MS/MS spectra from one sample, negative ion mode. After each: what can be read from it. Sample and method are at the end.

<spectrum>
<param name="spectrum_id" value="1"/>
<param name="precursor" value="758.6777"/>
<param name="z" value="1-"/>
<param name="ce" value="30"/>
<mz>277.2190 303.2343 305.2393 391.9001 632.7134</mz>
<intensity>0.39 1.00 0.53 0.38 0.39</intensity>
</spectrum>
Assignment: Best ion formula, uncertain: C45H90NO7-. The selected precursor is its M+2 isotope peak. Observed at 18.8 min.

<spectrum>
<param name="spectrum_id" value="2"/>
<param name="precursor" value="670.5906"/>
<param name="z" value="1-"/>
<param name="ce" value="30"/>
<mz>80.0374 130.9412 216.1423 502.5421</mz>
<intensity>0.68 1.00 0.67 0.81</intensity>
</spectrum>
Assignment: The ion is C41H81ClNO3-. This ion alone may not settle the call. Much of the strong signal is not assigned to this ion. Observed at 18.8 min.

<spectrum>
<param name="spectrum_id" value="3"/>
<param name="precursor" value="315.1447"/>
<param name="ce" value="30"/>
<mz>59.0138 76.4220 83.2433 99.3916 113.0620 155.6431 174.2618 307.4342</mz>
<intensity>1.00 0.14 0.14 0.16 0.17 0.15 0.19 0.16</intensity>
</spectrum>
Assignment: The ion is C15H23O7-. A better scan would help confirm this. Observed at 18.8 min.

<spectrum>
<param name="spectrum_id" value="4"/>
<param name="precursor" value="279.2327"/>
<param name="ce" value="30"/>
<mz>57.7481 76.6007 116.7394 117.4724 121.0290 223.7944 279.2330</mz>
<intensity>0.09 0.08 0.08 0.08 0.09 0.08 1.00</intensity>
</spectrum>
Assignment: The ion is C18H31O2-. This ion alone may not settle the call. Observed at 18.8 min.

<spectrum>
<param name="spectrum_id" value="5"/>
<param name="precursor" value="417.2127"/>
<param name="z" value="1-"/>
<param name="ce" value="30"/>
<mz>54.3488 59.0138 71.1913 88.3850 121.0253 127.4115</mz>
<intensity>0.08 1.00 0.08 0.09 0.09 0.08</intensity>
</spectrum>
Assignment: The ion is C20H33O9-. A better scan would help confirm this. Estimated probability 0.95. The spectrum may be mixed. Observed at 18.8 min.
Assigned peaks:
- 59.0138 = C2H3O2-

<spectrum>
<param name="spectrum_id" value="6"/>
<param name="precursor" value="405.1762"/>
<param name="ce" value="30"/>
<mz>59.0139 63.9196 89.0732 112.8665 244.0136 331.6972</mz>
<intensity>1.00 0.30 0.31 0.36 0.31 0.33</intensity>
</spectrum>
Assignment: Best ion formula, uncertain: C18H29O10-. A better scan would help confirm this. Much of the strong signal is not assigned to this ion. The spectrum may be mixed. Observed at 18.8 min.

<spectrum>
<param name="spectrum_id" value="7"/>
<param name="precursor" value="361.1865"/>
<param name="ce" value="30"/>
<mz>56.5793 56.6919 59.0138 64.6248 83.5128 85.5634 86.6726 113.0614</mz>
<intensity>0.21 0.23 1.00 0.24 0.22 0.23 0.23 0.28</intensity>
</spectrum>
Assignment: The ion is C17H29O8-. Much of the strong signal is not assigned to this ion. The spectrum may be mixed. Observed at 18.8 min.

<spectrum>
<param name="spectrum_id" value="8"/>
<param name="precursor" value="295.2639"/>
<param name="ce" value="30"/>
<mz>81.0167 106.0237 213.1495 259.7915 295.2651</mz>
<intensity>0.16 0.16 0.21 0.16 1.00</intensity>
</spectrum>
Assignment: Best ion formula, uncertain: C19H35O2-. A better scan would help confirm this. The spectrum may be mixed. Observed at 18.8 min.

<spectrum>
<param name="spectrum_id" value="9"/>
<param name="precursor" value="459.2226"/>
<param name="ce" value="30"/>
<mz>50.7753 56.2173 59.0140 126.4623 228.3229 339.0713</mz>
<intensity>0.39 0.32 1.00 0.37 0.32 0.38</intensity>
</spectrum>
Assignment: Best ion formula, uncertain: C22H35O10-. A better scan would help confirm this. Much of the strong signal is not assigned to this ion. The spectrum may be mixed. Observed at 18.8 min.

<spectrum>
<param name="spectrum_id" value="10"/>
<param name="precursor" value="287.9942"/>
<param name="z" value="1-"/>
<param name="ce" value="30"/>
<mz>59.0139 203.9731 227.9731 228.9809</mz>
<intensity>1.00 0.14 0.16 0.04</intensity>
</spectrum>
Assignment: Precursor loses C2H4O2 to 227.9731. Formula candidates: C8H8N3O5P2- (score 0.68, explains 100%); C6H11NO8PS- (score 0.15, explains 100%). If right, neutral C8H9N3O5P2, [M-H]-. Assuming C8H8N3O5P2-: fragments: 227.9731 C6H4N3O3P2-, 203.9731 C4H4N3O3P2-, 59.0139 C2H3O2-. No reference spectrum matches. Observed at 18.8 min.

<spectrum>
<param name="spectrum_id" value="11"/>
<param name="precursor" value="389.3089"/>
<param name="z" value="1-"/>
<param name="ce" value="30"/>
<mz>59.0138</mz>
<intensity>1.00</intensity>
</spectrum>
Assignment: Best ion formula, uncertain: C22H45O3S-. A better scan would help confirm this. Estimated probability 0.71. Observed at 18.9 min.
Assigned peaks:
- 59.0138 = C2H3O2-

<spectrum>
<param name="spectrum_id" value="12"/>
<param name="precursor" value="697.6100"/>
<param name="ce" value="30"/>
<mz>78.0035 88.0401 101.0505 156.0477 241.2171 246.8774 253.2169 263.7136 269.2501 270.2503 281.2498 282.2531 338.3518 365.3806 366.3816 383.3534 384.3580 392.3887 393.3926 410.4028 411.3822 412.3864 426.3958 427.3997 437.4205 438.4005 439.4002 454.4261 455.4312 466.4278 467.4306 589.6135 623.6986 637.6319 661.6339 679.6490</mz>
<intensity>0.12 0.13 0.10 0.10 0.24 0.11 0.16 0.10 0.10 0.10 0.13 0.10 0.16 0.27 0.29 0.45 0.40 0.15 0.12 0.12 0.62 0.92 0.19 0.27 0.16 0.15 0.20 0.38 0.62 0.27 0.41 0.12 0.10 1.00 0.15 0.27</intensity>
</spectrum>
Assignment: Likely inorganic or metal-containing ion. A better scan would help confirm this. Estimated probability 0.78. The spectrum may be mixed. Observed at 18.9 min.

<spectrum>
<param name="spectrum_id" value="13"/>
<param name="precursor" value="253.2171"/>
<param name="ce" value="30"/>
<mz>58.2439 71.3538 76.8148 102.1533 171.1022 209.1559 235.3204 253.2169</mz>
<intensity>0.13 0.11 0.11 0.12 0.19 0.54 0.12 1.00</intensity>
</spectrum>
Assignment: The ion is C16H29O2-. A better scan would help confirm this. The spectrum may be mixed. Observed at 18.9 min.

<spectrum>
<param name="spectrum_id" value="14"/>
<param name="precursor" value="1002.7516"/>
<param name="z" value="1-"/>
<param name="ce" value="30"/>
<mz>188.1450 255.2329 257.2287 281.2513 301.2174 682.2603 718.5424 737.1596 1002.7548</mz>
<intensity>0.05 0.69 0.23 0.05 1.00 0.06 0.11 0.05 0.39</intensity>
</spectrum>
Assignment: C59H105NO9P-; most likely C59H106NO9P as [M-H]-. No structure assigned. Estimated probability 0.83. Observed at 18.9 min.
Possible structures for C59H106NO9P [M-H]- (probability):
- CCC=CCC=CCC=CCC=CCC=CCCCC(=O)OC(COC(=O)CCCCCCCCCCCCCCC)COP(=O)(O)OCCNC(=O)CCCCCCCCCCCCCCCCC: 20%
- CCC=CCC=CCC=CCC=CCC=CCCCC(=O)OCC(COP(=O)(O)OCCNC(=O)CCCCCCCCCCCCCCCCC)OC(=O)CCCCCCCCCCCCCCC: 6%
- something else: 74%
Assigned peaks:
- 188.1450 = C13H18N-
- 255.2329 = C16H31O2-
- 301.2174 = C20H29O2-
- 1002.7548 = C59H105NO9P- precursor

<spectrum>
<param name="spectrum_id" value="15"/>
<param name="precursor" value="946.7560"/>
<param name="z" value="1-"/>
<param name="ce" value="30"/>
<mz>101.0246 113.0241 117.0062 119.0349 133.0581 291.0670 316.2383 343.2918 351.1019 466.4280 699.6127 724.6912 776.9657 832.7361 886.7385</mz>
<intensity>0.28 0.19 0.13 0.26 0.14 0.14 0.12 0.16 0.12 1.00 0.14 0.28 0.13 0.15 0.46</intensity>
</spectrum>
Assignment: Probably HexCer 46:0;O4, C52H103NO10, as [M+HCOO]-. Estimated probability 0.74. Observed at 18.9 min.
Assigned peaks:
- 101.0246 = C4H5O3-
- 113.0241 = C5H5O3-
- 119.0349 = C4H7O4-
- 466.4280 = C29H56NO3-
- 699.6127 = C42H83O7-

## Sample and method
Sample origin: Caenorhabditis elegans
Acquired on: Thermo Orbitrap ID-X Tribrid
Time: day 1 adult
Genotype: wild type
Method: negative mode lipidomics, C18
Medium: NGM plates with OP50, 51 mM NaCl
Material: whole worms (day 1 adults)
Sample: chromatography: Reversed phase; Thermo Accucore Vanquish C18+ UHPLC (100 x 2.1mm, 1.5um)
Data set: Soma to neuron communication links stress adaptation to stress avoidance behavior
